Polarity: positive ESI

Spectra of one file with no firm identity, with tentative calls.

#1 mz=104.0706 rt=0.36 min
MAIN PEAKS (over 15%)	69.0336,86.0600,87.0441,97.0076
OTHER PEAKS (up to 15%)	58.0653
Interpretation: Likely formula C4H9NO2 ([M+H]+, ion C4H10NO2+).
Peak formulas, by exact mass: 87.0441 = C4H7O2+ loss of NH3 | 86.0600 = C4H8NO+ loss of H2O | 69.0336 = C4H5O+ loss of H2O + NH3 | 58.0653 = C3H8N+ loss of CH2O2
Ranked candidates for C4H9NO2 [M+H]+: 3-aminoisobutanoic acid, CC(CN)C(=O)O, p=0.14 | gamma-Aminobutyric acid, NCCCC(=O)O, p=0.09 | 3-Aminobutanoic acid, CC(N)CC(=O)O, p=0.04 | other, p=0.73

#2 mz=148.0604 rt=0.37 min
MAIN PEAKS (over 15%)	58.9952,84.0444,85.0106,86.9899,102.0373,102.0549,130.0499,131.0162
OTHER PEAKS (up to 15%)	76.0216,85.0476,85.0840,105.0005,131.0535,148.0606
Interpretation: Likely glutamic acid, NC(CCC(=O)O)C(=O)O (C5H9NO4, [M+H]+). Class: Carboxylic acids and derivatives.
Peak formulas, by exact mass: 148.0606 = C5H10NO4+ (precursor) | 130.0499 = C5H8NO3+ loss of H2O | 102.0549 = C4H8NO2+ loss of CH2O2 | 84.0444 = C4H6NO+ loss of CH2O2 + H2O
Ranked candidates for C5H9NO4 [M+H]+: glutamic acid, NC(CCC(=O)O)C(=O)O, p=0.72 | 4-amino-4-formyloxybutanoic acid, NC(CCC(=O)O)OC=O, p=0.03 | 3-hydroxypropionyl glycine, O=C(O)CNC(=O)CCO (in silico), p=0.03 | other, p=0.22

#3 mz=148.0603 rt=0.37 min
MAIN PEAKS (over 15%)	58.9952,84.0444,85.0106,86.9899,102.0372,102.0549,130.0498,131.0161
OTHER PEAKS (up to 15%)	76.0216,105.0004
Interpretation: Likely glutamic acid, NC(CCC(=O)O)C(=O)O (C5H9NO4, [M+H]+). Class: Carboxylic acids and derivatives.
Peak formulas, by exact mass: 130.0498 = C5H8NO3+ loss of H2O | 102.0549 = C4H8NO2+ loss of CH2O2 | 84.0444 = C4H6NO+ loss of CH2O2 + H2O
Ranked candidates for C5H9NO4 [M+H]+: glutamic acid, NC(CCC(=O)O)C(=O)O, p=0.72 | 4-amino-4-formyloxybutanoic acid, NC(CCC(=O)O)OC=O, p=0.03 | 3-hydroxypropionyl glycine, O=C(O)CNC(=O)CCO (in silico), p=0.03 | other, p=0.22

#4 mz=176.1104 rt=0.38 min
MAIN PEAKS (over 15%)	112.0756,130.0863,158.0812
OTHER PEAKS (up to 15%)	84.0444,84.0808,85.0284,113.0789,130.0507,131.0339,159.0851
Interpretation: Tentative composition C7H15N2O3+. What was isolated is the M+1 isotope of that ion.

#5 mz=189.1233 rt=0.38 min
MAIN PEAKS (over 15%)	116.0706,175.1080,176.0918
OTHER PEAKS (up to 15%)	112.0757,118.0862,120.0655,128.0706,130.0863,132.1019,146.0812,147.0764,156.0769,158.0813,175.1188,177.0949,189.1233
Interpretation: Tentative composition C8H17N2O3+. Much of the strong signal is not assigned to this ion.

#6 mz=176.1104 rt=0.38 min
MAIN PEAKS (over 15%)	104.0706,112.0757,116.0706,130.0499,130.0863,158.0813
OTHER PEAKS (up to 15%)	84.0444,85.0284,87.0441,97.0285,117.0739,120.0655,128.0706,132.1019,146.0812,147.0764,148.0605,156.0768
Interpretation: Tentative composition C7H15N2O3+. What was isolated is the M+1 isotope of that ion.

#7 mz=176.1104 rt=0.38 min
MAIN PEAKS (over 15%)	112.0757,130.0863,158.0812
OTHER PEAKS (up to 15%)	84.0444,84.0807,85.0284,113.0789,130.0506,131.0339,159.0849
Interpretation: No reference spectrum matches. No confident formula.

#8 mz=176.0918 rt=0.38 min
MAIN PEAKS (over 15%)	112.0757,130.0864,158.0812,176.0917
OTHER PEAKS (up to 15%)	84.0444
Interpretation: [M+H]+ of C7H13NO4; best candidate, uncertain: 2-(ethylamino)pentanedioic acid, CCNC(CCC(=O)O)C(=O)O. Class: Carboxylic acids and derivatives.
Peak formulas, by exact mass: 176.0917 = C7H14NO4+ (precursor) | 158.0812 = C7H12NO3+ loss of H2O | 130.0864 = C6H12NO2+ loss of CH2O2 | 112.0757 = C6H10NO+ loss of CH2O2 + H2O | 84.0444 = C4H6NO+ loss of C3H8O3
Ranked candidates for C7H13NO4 [M+H]+: 2-(ethylamino)pentanedioic acid, CCNC(CCC(=O)O)C(=O)O, p=0.54 | other, p=0.46
